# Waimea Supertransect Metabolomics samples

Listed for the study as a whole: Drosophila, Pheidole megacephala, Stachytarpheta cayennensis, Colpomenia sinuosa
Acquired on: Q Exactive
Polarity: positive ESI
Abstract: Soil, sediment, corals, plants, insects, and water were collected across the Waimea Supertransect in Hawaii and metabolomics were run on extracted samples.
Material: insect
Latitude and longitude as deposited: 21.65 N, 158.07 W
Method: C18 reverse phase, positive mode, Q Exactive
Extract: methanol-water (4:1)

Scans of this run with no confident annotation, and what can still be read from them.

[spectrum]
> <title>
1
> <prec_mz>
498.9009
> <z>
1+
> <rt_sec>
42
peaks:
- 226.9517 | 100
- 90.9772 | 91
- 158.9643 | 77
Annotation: Likely salt cluster ion: C7H3O10F6Na6+.

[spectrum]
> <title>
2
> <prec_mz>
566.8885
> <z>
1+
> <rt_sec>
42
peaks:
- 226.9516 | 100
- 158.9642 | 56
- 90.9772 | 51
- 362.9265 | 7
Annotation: Likely inorganic or metal-containing ion.

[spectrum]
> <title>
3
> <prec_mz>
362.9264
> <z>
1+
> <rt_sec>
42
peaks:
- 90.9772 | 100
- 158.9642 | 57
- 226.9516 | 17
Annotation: Likely salt cluster ion: C5H5O10Na6+.

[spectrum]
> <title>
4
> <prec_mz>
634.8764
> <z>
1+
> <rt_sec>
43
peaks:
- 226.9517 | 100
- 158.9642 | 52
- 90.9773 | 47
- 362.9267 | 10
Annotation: Likely inorganic or metal-containing ion.

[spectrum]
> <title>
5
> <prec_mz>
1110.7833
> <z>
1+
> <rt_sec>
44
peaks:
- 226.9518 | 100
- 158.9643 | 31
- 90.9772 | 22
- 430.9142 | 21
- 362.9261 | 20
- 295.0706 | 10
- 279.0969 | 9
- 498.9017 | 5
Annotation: Likely salt cluster ion: C16H12O28F6Na15+.

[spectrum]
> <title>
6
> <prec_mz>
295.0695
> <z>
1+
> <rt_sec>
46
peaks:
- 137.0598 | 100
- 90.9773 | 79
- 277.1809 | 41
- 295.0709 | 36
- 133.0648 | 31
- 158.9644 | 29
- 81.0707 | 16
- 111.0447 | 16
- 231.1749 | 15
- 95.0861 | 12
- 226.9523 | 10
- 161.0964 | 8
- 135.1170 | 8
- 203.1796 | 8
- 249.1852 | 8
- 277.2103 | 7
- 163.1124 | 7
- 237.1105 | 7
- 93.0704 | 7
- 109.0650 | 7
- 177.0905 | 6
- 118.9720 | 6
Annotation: No formula scored well. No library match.

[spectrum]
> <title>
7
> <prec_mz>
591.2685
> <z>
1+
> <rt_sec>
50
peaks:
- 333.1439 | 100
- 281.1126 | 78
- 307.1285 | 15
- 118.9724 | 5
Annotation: Ranked ion formulas (unconfirmed): C31H40N2NaO8+ (score 0.20, explains 88%). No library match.

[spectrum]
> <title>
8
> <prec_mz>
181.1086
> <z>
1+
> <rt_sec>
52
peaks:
- 149.0824 | 100 [C7H9N4+ (loss of CH4O)]
- 140.0684 | 55
- 181.1084 | 24 [C8H13N4O+ (precursor)]
- 116.9723 | 14
- 164.1184 | 8
- 123.0918 | 8 [C7H11N2+ (loss of CH2N2O)]
- 99.0559 | 7 [C4H7N2O+ (loss of C4H6N2)]
- 138.1026 | 5 [C7H12N3+ (loss of HNCO)]
- 139.9881 | 5
- 139.0979 | 5 [C6H11N4+ (loss of C2H2O)]
- 122.0716 | 5 [C6H8N3+ (loss of C2H5NO)]
- 97.0768 | 4 [C5H9N2+ (loss of C3H4N2O)]
Annotation: Likely formula C8H12N4O ([M+H]+, ion C8H13N4O+).

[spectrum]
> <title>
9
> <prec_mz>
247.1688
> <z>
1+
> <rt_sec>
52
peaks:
- 247.1694 | 100 [C16H23O2+ (precursor)]
- 124.0873 | 32
- 123.0444 | 16 [C7H7O2+]
- 95.0861 | 10 [C7H11+]
- 93.0704 | 8 [C7H9+]
- 81.0705 | 8 [C6H9+]
- 149.0599 | 7 [C9H9O2+ (loss of C7H14)]
- 107.0861 | 7 [C8H11+]
- 79.0550 | 6 [C6H7+]
- 121.1017 | 5 [C9H13+]
- 125.0964 | 5 [C8H13O+]
- 161.1326 | 5 [C12H17+ (loss of C4H6O2)]
- 97.0654 | 4 [C6H9O+]
- 135.1170 | 4 [C10H15+]
- 119.0857 | 3 [C9H11+]
- 91.0546 | 3 [C7H7+]
- 206.0459 | 3
- 97.0289 | 3 [C5H5O2+]
- 133.1016 | 3 [C10H13+]
- 145.1015 | 3 [C11H13+]
- 105.0703 | 3 [C8H9+]
- 193.1224 | 3 [C12H17O2+ (loss of C4H6)]
Annotation: The ion is C16H23O2+. This scan alone may not settle the call.

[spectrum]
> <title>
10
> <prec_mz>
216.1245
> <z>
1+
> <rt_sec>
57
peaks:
- 216.1246 | 100 [C11H14N5+ (precursor)]
- 175.0974 | 70
- 134.0715 | 53 [C7H8N3+ (loss of C4H6N2)]
- 87.9776 | 25
- 176.1059 | 24 [C9H12N4+•]
- 148.0870 | 18 [C8H10N3+ (loss of C3H4N2)]
- 107.0609 | 17 [C6H7N2+]
- 189.1134 | 15
- 97.0766 | 14 [C5H9N2+]
- 173.9886 | 12
- 93.0454 | 11 [C5H5N2+]
- 95.0609 | 9 [C5H7N2+]
- 122.0712 | 9 [C6H8N3+ (loss of C5H6N2)]
- 136.0871 | 8 [C7H10N3+ (loss of C4H4N2)]
- 173.0824 | 8 [C9H9N4+ (loss of C2H5N)]
- 135.0794 | 7 [C7H9N3+•]
- 109.0764 | 7 [C6H9N2+]
- 161.0824 | 6 [C8H9N4+ (loss of C3H5N)]
- 158.0714 | 6 [C9H8N3+ (loss of C2H6N2)]
- 80.0501 | 6 [C5H6N+]
- 163.0981 | 6 [C8H11N4+ (loss of C3H3N)]
- 174.1020 | 6
Annotation: The ion is C11H14N5+.

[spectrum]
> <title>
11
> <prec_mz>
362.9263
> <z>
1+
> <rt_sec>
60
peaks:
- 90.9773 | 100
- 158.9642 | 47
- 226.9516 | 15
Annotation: Likely salt cluster ion: C5H5O10Na6+.

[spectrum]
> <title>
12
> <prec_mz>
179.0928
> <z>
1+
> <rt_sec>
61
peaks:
- 137.0823 | 100 [C6H9N4+ (loss of C2H2O)]
- 138.1028 | 41
- 95.0610 | 34 [C5H7N2+ (loss of C3H4N2O)]
- 162.1026 | 28
- 179.0937 | 22 [C8H11N4O+ (precursor)]
- 136.0871 | 20 [C7H10N3+ (loss of HNCO)]
- 97.0766 | 18 [C5H9N2+ (loss of C3H2N2O)]
- 121.0765 | 15 [C7H9N2+ (loss of CH2N2O)]
- 111.0921 | 12 [C6H11N2+ (loss of C2N2O)]
- 110.0717 | 11 [C5H8N3+ (loss of C3H3NO)]
- 81.0455 | 10 [C4H5N2+ (loss of C4H6N2O)]
- 138.0665 | 9 [C6H8N3O+ (loss of C2H3N)]
- 137.1063 | 9
- 155.9747 | 8
- 120.0558 | 8 [C6H6N3+ (loss of C2H5NO)]
- 124.0873 | 8 [C6H10N3+ (loss of C2HNO)]
- 109.0766 | 8 [C6H9N2+ (loss of C2H2N2O)]
- 161.0820 | 6 [C8H9N4+ (loss of H2O)]
- 122.0714 | 6 [C6H8N3+ (loss of C2H3NO)]
- 96.0561 | 6 [C4H6N3+ (loss of C4H5NO)]
- 83.0611 | 5 [C4H7N2+ (loss of C4H4N2O)]
- 152.1184 | 5
Annotation: Likely formula C8H10N4O ([M+H]+, ion C8H11N4O+).

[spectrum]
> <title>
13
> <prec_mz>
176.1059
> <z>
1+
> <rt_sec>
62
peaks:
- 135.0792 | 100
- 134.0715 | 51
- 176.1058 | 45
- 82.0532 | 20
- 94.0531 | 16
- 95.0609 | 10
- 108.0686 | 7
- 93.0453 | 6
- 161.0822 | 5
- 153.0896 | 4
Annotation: No formula scored well. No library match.

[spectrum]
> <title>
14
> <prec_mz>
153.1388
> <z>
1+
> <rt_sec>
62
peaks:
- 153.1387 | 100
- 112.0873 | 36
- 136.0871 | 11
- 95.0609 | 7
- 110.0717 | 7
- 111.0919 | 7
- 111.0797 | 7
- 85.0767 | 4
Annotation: Ion formula probably C9H17N2+. This spectrum alone may not be enough to confirm it.

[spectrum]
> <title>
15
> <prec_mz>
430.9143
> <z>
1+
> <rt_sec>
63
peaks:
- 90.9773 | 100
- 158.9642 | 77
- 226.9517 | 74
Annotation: Likely salt cluster ion: C6H6O12Na7+.
